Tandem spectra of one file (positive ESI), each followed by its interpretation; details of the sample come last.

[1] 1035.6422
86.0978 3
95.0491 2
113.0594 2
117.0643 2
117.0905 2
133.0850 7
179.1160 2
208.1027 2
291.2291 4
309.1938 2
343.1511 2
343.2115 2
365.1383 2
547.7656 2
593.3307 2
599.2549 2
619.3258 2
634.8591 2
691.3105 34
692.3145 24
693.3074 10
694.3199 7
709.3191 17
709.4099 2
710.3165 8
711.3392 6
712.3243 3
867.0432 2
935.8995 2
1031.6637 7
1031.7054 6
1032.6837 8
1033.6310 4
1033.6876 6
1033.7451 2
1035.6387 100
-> By mass alone: 113.0594 C6H9O2+, 95.0491 C6H7O+. Elutes at 7.1 min.

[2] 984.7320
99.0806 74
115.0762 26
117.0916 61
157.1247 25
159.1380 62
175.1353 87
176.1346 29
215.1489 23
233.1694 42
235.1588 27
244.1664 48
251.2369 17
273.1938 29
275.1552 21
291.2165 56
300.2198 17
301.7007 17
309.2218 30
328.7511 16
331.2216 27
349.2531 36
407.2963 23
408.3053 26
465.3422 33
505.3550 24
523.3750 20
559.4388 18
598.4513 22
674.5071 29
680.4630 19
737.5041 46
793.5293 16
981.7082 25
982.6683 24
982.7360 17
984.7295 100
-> By mass alone: 159.1380 C9H19O2+, 99.0806 C6H11O+. Elutes at 12.0 min.

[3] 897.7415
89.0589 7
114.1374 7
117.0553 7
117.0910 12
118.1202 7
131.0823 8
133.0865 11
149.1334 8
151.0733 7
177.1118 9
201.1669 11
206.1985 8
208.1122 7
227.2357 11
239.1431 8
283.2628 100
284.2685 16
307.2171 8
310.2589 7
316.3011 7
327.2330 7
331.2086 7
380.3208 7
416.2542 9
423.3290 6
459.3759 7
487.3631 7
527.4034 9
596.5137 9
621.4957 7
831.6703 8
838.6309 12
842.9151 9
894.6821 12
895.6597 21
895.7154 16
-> By mass alone: 117.0910 C6H13O2+, 89.0589 C4H9O2+. Elutes at 13.0 min.

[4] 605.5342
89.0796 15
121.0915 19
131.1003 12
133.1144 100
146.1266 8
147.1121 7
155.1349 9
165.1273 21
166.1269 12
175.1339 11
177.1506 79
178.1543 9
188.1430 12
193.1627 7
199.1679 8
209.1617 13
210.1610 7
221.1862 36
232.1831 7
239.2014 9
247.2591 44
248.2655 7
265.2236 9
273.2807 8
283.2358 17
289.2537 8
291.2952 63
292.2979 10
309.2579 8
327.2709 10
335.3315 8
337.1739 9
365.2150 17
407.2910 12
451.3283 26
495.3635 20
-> By mass alone: 165.1273 C11H17O+, 147.1121 C6H15N2O2+. Elutes at 6.8 min.

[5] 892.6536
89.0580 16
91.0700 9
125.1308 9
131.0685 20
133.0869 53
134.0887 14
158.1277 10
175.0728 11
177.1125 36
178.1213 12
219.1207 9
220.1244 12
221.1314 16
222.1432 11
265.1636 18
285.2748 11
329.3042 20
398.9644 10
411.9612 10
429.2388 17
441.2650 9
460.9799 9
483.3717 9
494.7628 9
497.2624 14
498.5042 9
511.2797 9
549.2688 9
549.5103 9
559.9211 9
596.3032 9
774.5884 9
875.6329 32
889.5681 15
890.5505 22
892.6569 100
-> Tentative composition C44H94NO16+. The call may need more than this one scan. Elutes at 8.1 min.

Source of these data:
Source: Homo sapiens
Instrument: maXis
Study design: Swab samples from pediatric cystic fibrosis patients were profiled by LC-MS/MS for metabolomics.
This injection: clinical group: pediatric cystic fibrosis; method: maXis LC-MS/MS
Title: Pediatric CF samples
Accession: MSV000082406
